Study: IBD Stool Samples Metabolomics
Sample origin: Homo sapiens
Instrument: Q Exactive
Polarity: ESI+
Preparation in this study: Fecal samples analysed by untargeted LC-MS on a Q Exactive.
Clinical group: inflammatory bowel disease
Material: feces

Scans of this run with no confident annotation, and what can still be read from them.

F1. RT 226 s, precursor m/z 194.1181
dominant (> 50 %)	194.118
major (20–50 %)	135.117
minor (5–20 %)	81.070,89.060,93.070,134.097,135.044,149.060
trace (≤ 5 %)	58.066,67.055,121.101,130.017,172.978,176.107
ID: Best ion formula, uncertain: C11H16NO2+. This ion alone may not settle the call. Confidence 0.64.

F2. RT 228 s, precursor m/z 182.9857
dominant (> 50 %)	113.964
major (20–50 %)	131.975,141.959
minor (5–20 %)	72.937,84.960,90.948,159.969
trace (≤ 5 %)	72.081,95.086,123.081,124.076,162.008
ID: Likely inorganic or metal-containing ion. Confidence 0.80.

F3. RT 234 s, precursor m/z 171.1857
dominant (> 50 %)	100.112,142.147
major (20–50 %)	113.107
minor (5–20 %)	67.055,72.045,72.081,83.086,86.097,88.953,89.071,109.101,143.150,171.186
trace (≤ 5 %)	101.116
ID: Main product ions: 113.107 C6H13N2+, 100.112 C6H14N+, 72.081 C4H10N+, 67.055 C5H7+. Likely formula C10H22N2 ([M+H]+, ion C10H23N2+). Confidence 0.86.
Ranked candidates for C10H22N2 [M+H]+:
  17% N,N,N',N'-tetraethylethene-1,2-diamine, CCN(C=CN(CC)CC)CC
  83% not listed

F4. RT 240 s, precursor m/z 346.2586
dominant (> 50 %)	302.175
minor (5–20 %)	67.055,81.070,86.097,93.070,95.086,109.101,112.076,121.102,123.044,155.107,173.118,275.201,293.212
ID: Likely formula C18H32O5 ([M+NH4]+, ion C18H36NO5+). Confidence 0.97.

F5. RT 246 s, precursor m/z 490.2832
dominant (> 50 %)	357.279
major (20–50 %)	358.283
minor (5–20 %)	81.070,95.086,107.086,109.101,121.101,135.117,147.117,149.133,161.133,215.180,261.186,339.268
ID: Fragment formulas: 135.117 C10H15+, 95.086 C7H11+. Ion formula C24H44NO7S+; adduct and structure open.

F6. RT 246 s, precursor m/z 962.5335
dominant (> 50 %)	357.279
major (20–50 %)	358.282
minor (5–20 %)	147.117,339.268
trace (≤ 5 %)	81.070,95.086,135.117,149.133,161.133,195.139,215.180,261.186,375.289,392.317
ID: [2M+NH4]+ of C24H40O7S; probably CC(CCC(=O)O)C1CCC2C3CCC4CC(OS(=O)(=O)O)CCC4(C)C3CC(O)C12C or a near isomer. Likely class: Steroids and steroid derivatives. This ion alone may not settle the call. Confidence 0.78.

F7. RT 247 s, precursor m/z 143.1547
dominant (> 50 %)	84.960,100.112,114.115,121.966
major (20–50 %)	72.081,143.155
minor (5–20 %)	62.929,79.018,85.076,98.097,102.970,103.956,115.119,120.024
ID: Likely formula C8H18N2 ([M+H]+, ion C8H19N2+). Confidence 0.73.

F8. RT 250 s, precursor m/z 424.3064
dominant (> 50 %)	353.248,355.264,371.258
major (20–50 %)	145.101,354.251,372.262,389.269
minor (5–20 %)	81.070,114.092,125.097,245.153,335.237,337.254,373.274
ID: [M+NH4]+ of C24H38O5; best candidate, uncertain: 3-alpha-7-beta-12-keto, CC(CCC(=O)O)C1CCC2C3C(O)CC4CC(O)CCC4(C)C3CC(=O)C12C. Likely class: Steroids and steroid derivatives. Confidence 0.62.
Ranked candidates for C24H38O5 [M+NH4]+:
  62% 3-alpha-7-beta-12-keto, CC(CCC(=O)O)C1CCC2C3C(O)CC4CC(O)CCC4(C)C3CC(=O)C12C
  5% CC(CCC(=O)O)C1CCC2C3CCC4CC(O)CC(=O)C4(C)C3CC(O)C12C
  4% CC(CCC(=O)O)C1CCC2C3C(O)CC4CC(O)CCC4(C)C3C(=O)CC12C
  29% not listed
